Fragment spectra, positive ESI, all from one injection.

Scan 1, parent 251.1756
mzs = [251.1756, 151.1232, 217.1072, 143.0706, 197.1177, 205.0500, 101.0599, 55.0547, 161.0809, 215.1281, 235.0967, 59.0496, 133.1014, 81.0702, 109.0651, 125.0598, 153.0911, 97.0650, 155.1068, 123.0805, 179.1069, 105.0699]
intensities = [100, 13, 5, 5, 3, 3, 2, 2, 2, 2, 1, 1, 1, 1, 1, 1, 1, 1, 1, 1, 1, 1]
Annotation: Tentative composition C14H23N2O2+. A better scan would help confirm this. Retention time: 2.2 min.

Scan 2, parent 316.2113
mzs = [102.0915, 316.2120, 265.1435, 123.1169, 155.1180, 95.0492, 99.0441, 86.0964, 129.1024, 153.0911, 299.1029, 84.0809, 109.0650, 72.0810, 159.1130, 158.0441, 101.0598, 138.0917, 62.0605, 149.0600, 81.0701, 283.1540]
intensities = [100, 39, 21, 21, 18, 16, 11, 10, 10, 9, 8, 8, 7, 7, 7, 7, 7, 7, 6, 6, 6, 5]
annotation = ["C5H12NO+", "precursor", "", "C9H15+", "", "C6H7O+", "C5H7O2+", "C5H12N+", "", "C9H13O2+", "", "C5H10N+", "C7H9O+", "C4H10N+", "", "C6H8NO4+", "C5H9O2+", "C8H12NO+", "C2H8NO+", "C9H9O2+", "C6H9+", ""]
Annotation: C16H30NO5+; most likely C16H29NO5 as [M+H]+. No structure assigned. A better scan would help confirm this. Confidence 0.72. Retention time: 2.2 min.
Possible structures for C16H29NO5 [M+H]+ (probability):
- COC(=O)CCC(=O)OCCN1C(C)(C)CC(O)CC1(C)C: 0.11
- something else: 0.89

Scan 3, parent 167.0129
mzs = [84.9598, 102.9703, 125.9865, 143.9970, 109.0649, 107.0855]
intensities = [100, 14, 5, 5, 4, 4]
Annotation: Likely inorganic or metal-containing ion. Confidence 0.80. Retention time: 2.2 min.

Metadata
Sample origin: Homo sapiens
Instrument: Q Exactive
Study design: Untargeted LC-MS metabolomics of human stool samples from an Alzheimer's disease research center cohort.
This injection: material: stool
Data set: U19 Stanford ADRC Samples
Tags: metabolomics, stool samples
